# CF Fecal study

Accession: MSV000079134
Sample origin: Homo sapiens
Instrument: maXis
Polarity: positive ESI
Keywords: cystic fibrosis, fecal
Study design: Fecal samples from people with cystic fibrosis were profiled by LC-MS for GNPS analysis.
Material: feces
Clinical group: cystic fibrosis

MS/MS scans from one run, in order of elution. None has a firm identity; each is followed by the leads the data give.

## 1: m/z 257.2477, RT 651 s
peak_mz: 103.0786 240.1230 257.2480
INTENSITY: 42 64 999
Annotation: Composition C16H33O2+; not identified further. This scan alone may not settle the call.

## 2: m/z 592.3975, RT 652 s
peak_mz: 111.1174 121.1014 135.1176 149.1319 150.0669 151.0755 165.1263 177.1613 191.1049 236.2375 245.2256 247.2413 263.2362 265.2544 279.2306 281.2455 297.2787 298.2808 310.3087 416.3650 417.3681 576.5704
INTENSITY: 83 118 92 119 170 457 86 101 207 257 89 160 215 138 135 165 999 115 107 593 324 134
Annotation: Losses from the precursor: C6H8O6 to 416.3650. Small ions: 149.1319 C11H17+, 135.1176 C10H15+, 121.1014 C9H13+, 111.1174 C8H15+.

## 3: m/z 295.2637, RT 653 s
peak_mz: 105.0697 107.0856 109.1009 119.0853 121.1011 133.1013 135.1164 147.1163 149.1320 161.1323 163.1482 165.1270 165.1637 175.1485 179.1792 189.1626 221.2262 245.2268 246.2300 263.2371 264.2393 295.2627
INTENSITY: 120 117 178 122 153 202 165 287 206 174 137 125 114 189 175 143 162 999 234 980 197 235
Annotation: Losses from the precursor: CH4O to 263.2371. Fragments: 263.2371 C18H31O+, 245.2268 C18H29+, 149.1320 C11H17+, 147.1163 C11H15+. C19H35O2+; most likely C19H34O2 as [M+H]+. No structure assigned. Class: Fatty Acyls. (p = 0.71)

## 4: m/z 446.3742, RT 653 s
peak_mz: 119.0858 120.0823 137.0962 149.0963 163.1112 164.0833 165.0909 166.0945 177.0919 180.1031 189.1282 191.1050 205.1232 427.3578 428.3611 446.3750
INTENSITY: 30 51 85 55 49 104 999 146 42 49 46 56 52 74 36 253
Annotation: Candidate ion formulas, none certain: C27H48N3O2+ (score 0.65, explains 75%). Top candidate: [M+H]+ of C27H47N3O2. If C27H48N3O2+: peaks explained: 205.1232 C13H17O2+, 165.0909 C10H13O2+, 149.0963 C10H13O+, 137.0962 C9H13O+.

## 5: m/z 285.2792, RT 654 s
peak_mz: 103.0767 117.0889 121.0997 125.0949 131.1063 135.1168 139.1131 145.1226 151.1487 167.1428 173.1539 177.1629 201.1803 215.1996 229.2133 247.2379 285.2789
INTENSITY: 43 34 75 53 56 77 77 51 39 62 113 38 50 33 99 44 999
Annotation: Fragment formulas: 173.1539 C10H21O2+, 135.1168 C10H15+. C18H37O2+; most likely C18H36O2 as [M+H]+. No structure assigned.

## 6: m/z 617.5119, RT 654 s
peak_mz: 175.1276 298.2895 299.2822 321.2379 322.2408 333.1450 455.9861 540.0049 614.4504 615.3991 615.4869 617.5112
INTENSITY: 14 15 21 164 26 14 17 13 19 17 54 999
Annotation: C37H70NaO5+; most likely C37H70O5 as [M+Na]+. No structure assigned. Class: Fatty Acyls. Another ion of the same compound would help confirm this. (p = 0.88)

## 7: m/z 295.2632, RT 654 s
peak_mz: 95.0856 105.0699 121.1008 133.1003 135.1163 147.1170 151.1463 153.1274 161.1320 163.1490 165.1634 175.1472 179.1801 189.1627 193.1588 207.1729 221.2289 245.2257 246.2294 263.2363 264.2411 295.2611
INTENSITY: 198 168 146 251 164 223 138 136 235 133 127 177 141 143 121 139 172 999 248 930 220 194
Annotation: Losses from the precursor: CH4O to 263.2363. Fragment formulas: 263.2363 C18H31O+, 245.2257 C18H29+. C19H35O2+; most likely C19H34O2 as [M+H]+. No structure assigned. Class: Fatty Acyls. (p = 0.80)

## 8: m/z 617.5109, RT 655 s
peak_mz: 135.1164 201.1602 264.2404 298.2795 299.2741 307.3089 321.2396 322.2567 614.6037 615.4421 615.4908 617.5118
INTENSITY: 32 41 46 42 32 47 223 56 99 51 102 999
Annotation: Composition C37H70NaO5+; not identified further. This scan alone may not settle the call.

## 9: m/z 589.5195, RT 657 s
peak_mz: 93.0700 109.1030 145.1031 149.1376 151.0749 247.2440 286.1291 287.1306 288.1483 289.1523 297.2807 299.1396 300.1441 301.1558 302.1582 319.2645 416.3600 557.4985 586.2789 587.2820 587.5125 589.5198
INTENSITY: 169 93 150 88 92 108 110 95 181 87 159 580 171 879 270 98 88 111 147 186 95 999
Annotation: Tentative composition C38H69O4+. This scan alone may not settle the call.

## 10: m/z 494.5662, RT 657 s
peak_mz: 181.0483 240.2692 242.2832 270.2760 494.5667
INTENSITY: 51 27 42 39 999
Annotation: Main product ions: 242.2832 C16H36N+, 240.2692 C16H34N+. Composition C34H72N+; not identified further.

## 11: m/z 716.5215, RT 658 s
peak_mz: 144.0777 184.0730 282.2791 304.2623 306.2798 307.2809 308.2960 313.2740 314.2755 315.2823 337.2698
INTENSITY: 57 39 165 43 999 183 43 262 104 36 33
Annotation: Assigned ions: 313.2740 C19H37O3+, 308.2960 C20H38NO+, 306.2798 C20H36NO+, 304.2623 C20H34NO+, 282.2791 C18H36NO+. [M+H]+ of C39H74NO8P; a weak lead is LNAPE 16:0/N-18:2, CCCCCC=CCC=CCCCCCCCC(=O)NCCOP(=O)(O)OCC(O)COC(=O)CCCCCCCCCCCCCCC or something close to it. Class: Glycerophospholipids. (p = 0.67).
Candidates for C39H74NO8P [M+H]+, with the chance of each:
  LNAPE 16:0/N-18:2, CCCCCC=CCC=CCCCCCCCC(=O)NCCOP(=O)(O)OCC(O)COC(=O)CCCCCCCCCCCCCCC 0.67
  CCCCCC=CCC=CCCCCCCCC(=O)NCCOP(=O)(O)OCC(COCCCCCCCCCCCCCC)OC(C)=O 0.08
  CCCCCC=CCC=CCCCCCCCC(=O)NCCOP(=O)(O)OCC(COCCCCCCCCCCC(C)C)OC(=O)CC 0.04
  something else 0.21

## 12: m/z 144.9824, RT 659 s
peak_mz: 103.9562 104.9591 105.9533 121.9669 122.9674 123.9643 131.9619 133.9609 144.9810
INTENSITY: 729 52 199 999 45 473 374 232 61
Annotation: Likely inorganic or metal-containing ion. (p = 0.80)

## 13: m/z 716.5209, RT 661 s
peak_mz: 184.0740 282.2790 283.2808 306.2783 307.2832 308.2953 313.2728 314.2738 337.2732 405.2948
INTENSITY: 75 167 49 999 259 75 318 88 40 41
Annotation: Main product ions: 313.2728 C19H37O3+, 308.2953 C20H38NO+, 306.2783 C20H36NO+, 282.2790 C18H36NO+. [M+H]+ of C39H74NO8P; a weak lead is LNAPE 16:0/N-18:2, CCCCCC=CCC=CCCCCCCCC(=O)NCCOP(=O)(O)OCC(O)COC(=O)CCCCCCCCCCCCCCC or something close to it. Class: Glycerophospholipids. (p = 0.68).
Candidates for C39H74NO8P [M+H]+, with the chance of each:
  LNAPE 16:0/N-18:2, CCCCCC=CCC=CCCCCCCCC(=O)NCCOP(=O)(O)OCC(O)COC(=O)CCCCCCCCCCCCCCC 0.68
  CCCCCC=CCC=CCCCCCCCC(=O)NCCOP(=O)(O)OCC(COCCCCCCCCCCCCCC)OC(C)=O 0.08
  CCCCCC=CCC=CCCCCCCCC(=O)NCCOP(=O)(O)OCC(COCCCCCCCCCCC(C)C)OC(=O)CC 0.04
  something else 0.20

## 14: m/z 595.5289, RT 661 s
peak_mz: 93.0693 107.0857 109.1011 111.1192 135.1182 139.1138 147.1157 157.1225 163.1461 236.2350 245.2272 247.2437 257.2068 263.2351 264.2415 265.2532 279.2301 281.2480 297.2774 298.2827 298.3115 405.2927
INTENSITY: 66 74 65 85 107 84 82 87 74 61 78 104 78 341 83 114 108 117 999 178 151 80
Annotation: Peaks explained: 297.2774 C19H37O2+, 263.2351 C18H31O+. Tentative composition C37H71O5+. (p = 0.86)

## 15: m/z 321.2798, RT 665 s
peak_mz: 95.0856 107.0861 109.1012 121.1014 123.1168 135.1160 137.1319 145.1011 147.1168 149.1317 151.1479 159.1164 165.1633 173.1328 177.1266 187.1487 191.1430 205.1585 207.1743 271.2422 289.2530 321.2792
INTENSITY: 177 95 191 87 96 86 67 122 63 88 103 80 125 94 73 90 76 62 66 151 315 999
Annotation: Losses from the precursor: CH4O to 289.2530. Fragments: 289.2530 C20H33O+, 271.2422 C20H31+, 165.1633 C12H21+, 145.1011 C11H13+, 109.1012 C8H13+, 95.0856 C7H11+. C21H37O2+; most likely C21H36O2 as [M+H]+. No structure assigned. Class: Fatty Acyls. (p = 0.97)

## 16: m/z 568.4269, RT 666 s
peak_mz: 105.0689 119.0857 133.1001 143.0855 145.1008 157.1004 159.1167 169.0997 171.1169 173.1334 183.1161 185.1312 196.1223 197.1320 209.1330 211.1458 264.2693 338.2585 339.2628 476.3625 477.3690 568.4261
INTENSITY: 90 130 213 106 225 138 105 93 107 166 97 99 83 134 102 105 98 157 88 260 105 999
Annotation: Small ions: 173.1334 C13H17+, 171.1169 C13H15+, 159.1167 C12H15+, 157.1004 C12H13+, 145.1008 C11H13+, 143.0855 C11H11+, 119.0857 C9H11+, 105.0689 C8H9+.

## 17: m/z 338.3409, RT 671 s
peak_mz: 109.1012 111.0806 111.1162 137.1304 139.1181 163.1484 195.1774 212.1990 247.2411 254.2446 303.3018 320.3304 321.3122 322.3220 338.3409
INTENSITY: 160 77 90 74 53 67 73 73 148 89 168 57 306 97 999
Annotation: Losses from the precursor: H2O to 320.3304. Fragment formulas: 111.1162 C8H15+, 111.0806 C7H11O+, 109.1012 C8H13+. Tentative composition C22H44NO+.

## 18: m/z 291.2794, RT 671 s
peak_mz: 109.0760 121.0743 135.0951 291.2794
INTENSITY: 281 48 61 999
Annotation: C19H35N2+; most likely C19H34N2 as [M+H]+. No structure assigned. (p = 0.87).
Candidates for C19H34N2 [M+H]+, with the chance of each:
  2-tridecan-7-ylbenzene-1,3-diamine, CCCCCCC(CCCCCC)c1c(N)cccc1N 0.11
  something else 0.89

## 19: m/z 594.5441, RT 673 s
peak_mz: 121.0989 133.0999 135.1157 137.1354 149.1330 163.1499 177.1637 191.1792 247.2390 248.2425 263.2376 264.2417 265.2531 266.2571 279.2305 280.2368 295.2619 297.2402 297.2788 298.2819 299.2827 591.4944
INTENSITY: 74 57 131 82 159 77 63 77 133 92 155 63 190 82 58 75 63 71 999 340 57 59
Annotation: C37H72NO4+; most likely C37H68O4 as [M+NH4]+. No structure assigned. Another ion of the same compound would help confirm this. (p = 0.87)

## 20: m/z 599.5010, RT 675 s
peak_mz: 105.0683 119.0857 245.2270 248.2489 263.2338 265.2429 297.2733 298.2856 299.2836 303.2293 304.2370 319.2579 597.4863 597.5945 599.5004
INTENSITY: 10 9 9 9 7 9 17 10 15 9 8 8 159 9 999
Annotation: Assigned ions: 303.2293 C18H32NaO2+, 245.2270 C18H29+, 119.0857 C9H11+. C37H68NaO4+; most likely C37H68O4 as [M+Na]+. No structure assigned.

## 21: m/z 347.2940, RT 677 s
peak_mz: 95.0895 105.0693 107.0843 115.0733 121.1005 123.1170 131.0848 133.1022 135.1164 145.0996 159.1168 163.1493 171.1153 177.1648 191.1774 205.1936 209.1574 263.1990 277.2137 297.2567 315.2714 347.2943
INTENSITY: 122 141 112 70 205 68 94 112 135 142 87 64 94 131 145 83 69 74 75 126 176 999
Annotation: Composition C23H39O2+; not identified further. This scan alone may not settle the call.

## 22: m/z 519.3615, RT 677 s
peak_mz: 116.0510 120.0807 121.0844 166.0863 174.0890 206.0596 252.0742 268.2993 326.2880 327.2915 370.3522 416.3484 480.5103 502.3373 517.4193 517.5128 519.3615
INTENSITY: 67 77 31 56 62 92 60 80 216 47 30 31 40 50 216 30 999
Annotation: Fragments: 326.2880 C20H40NS+, 268.2993 C18H38N+, 206.0596 C14H8NO+, 120.0807 C8H10N+. C30H51N2O3S+; most likely C30H50N2O3S as [M+H]+. No structure assigned. Class: Carboxylic acids and derivatives. (p = 0.92).
Candidates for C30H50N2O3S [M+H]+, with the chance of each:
  CCCCCCCCC=CCCCCCCCCNC(CS)C(=O)NC(Cc1ccccc1)C(=O)O (in silico) 0.21
  something else 0.79
